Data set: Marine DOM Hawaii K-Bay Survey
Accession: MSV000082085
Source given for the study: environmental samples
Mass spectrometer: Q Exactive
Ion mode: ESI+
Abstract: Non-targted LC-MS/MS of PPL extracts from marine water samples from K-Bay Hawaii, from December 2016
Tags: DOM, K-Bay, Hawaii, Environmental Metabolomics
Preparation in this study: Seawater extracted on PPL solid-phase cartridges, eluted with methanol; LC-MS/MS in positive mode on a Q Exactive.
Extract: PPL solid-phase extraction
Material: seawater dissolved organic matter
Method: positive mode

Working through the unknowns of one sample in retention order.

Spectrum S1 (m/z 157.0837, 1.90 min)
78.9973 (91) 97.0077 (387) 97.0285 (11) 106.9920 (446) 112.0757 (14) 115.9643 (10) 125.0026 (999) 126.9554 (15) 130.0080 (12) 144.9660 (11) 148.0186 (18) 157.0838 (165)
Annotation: Tentative composition C6H14NaO3+. This scan alone may not settle the call. Much of the strong signal is not assigned to this ion.

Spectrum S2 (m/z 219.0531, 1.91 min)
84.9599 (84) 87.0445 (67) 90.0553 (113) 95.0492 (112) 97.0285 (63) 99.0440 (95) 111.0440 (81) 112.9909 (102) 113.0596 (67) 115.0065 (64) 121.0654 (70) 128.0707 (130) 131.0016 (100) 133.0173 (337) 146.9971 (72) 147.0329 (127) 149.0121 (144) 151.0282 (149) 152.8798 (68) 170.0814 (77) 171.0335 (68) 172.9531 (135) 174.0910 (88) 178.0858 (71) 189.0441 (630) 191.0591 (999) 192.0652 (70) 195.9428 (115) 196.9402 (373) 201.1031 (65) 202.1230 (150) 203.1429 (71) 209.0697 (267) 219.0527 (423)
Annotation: Probably not a sample metabolite as such: calcium adduct ion, CaC7H15O5+. (p = 0.96)

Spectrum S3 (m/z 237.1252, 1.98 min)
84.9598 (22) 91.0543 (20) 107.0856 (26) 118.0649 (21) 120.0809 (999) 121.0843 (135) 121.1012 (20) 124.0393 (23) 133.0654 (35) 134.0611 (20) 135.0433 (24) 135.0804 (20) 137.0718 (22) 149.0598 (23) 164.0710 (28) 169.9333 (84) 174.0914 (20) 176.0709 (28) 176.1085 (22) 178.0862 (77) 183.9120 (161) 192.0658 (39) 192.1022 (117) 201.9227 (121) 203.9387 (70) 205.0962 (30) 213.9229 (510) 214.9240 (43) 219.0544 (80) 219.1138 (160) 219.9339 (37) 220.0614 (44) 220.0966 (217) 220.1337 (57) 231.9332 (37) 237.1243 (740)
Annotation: Precursor loses H2O to 219.1138. Low-mass fragments fit 120.0809 C8H10N+. Often a marker: 120.0809 (phenylalanine immonium); isomers are possible.

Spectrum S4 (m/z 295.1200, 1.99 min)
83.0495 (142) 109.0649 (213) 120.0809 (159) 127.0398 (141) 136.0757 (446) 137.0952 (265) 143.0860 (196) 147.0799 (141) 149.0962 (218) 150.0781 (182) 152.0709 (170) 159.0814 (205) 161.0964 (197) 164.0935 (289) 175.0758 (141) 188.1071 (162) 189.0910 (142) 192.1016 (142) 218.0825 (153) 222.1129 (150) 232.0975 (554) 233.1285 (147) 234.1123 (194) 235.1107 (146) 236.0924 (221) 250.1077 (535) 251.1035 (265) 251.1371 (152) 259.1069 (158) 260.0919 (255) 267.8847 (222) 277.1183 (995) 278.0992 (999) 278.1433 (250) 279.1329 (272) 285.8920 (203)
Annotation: Low-mass fragments fit 143.0860 C11H11+, 127.0398 C6H7O3+, 120.0809 C8H10N+. Often a marker: 120.0809 (phenylalanine immonium); isomers are possible.

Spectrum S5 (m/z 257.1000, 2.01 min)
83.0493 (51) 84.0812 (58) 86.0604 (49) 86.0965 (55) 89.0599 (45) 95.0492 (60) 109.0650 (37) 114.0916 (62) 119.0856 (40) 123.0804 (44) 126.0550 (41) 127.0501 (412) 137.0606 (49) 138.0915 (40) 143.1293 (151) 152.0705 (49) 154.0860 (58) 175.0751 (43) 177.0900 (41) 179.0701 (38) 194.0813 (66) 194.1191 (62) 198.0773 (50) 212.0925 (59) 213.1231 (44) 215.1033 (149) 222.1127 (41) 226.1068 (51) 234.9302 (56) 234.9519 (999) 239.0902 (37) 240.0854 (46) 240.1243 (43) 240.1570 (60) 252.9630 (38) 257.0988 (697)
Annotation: Low-mass fragments fit 127.0501 C5H7N2O2+, 86.0965 C5H12N+, 84.0812 C5H10N+.

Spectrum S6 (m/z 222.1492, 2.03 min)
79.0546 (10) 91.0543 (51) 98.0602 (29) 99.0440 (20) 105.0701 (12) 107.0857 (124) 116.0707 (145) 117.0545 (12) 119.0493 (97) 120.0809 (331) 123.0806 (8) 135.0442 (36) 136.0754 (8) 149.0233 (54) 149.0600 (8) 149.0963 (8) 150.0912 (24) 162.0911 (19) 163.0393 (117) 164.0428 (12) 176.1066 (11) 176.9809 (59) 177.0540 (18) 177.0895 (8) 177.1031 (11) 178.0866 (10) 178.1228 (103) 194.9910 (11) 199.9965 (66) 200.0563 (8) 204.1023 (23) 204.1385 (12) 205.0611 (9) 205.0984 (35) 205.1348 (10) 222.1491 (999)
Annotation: Tentative composition C13H20NO2+. (p = 0.85)

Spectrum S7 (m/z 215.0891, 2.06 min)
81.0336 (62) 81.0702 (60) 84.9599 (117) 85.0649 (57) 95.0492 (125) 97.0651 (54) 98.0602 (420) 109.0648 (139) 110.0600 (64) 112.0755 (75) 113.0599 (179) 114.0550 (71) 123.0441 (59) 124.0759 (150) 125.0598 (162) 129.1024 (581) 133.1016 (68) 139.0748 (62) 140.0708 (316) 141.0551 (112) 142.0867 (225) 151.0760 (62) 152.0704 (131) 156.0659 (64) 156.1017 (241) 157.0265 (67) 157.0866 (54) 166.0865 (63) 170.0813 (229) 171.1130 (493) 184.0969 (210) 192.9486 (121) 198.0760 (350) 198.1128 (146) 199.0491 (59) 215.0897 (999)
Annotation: No confident match or formula.

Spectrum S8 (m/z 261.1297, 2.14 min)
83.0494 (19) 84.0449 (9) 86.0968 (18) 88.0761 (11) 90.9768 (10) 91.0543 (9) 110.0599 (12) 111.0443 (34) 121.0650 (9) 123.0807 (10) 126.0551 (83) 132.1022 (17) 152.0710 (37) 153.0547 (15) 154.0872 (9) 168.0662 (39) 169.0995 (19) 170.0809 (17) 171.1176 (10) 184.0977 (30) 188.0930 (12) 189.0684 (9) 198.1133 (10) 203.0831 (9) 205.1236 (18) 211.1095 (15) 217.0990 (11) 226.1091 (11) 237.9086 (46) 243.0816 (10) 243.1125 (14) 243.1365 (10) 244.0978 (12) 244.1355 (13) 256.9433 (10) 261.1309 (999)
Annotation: Low-mass fragments fit 171.1176 C13H15+, 91.0543 C7H7+.

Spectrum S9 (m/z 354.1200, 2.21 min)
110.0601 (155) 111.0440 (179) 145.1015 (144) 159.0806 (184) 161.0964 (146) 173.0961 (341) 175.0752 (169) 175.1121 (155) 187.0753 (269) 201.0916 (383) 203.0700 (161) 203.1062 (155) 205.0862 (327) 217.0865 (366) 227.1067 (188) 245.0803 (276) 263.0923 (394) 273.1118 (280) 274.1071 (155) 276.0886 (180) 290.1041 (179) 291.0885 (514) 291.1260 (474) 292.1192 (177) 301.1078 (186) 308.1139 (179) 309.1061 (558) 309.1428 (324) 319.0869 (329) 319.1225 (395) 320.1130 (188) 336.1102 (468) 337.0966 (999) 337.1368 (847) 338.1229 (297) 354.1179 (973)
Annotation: Precursor loses H2O to 336.1102, CH2O2 to 308.1139, CH2O2 + H2O to 290.1041. Low-mass fragments fit 145.1015 C11H13+.

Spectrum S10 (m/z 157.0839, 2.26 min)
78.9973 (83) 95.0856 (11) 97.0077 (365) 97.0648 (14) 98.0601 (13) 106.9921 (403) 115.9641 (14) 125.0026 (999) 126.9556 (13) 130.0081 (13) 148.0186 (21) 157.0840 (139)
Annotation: Tentative composition C6H14NaO3+. The call may need more than this one scan. Much of the strong signal is not assigned to this ion.

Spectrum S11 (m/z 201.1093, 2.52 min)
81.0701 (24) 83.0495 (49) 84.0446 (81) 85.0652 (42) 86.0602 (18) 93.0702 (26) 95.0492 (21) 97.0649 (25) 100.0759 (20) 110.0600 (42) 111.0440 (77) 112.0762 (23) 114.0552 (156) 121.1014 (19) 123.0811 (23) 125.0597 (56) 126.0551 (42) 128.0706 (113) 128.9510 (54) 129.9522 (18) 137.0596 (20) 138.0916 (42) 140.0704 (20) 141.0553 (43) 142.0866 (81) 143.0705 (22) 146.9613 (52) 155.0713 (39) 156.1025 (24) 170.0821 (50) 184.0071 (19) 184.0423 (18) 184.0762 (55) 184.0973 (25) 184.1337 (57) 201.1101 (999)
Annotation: Unassigned.

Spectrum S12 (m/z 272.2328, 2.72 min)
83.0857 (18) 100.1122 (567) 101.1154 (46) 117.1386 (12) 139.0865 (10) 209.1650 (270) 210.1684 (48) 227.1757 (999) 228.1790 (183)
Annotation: Precursor loses C2H7N to 227.1757. Low-mass fragments fit 100.1122 C6H14N+. Formula candidates: C14H30N3O2+ 0.52. The first would be C14H29N3O2 as [M+H]+.

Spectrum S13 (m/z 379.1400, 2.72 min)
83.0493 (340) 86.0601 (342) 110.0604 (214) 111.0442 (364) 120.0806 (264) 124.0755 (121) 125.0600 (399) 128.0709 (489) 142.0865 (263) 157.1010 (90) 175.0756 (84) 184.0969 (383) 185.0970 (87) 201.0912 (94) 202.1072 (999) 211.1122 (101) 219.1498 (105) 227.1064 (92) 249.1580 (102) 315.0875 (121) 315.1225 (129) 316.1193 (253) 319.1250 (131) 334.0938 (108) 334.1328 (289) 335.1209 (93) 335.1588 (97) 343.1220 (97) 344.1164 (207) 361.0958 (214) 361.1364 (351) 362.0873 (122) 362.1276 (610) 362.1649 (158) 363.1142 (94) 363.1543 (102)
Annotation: Precursor loses CH2O2 + H2O to 315.1225. Tentative composition C19H24ClN2O4+. (p = 0.58).
Possible structures for C19H23ClN2O4 [M+H]+ (probability): 44% O=C(CC1C=CC(NC(=O)C2CC2)C(CO)O1)NCc1ccccc1Cl; 56% not listed

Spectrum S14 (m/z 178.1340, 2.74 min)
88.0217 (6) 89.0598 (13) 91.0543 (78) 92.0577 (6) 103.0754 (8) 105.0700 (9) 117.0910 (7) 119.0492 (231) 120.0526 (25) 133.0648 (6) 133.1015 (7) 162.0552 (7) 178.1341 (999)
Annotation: Low-mass fragments fit 91.0543 C7H7+. Often a marker: 91.0543 (benzyl or tropylium); isomers are possible.

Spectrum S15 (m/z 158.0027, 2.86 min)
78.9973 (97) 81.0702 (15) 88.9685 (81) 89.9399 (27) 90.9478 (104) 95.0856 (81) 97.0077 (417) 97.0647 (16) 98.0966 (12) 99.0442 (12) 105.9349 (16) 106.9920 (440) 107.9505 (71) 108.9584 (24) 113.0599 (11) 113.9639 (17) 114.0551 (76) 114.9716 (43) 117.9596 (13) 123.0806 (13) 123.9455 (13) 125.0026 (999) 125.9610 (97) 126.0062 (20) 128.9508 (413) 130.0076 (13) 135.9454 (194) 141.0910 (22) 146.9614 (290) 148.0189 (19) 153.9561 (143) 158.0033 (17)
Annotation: Not annotated.

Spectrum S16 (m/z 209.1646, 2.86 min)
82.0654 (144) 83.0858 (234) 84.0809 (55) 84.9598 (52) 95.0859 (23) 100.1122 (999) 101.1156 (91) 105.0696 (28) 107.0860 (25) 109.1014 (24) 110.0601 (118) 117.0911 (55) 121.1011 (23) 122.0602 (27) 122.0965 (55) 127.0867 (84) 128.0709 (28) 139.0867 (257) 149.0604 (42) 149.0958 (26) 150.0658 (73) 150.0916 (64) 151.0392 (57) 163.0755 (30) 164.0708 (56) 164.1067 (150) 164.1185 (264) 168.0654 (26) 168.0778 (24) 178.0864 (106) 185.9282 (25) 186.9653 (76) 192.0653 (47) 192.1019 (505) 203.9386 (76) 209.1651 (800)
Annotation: Precursor loses C2H7N to 164.1067. Assigned ions: 164.1067 C10H14NO+, 139.0867 C7H11N2O+, 110.0601 C6H8NO+, 100.1122 C6H14N+, 83.0858 C6H11+, 82.0654 C5H8N+. Tentative composition C12H21N2O+. (p = 0.88)
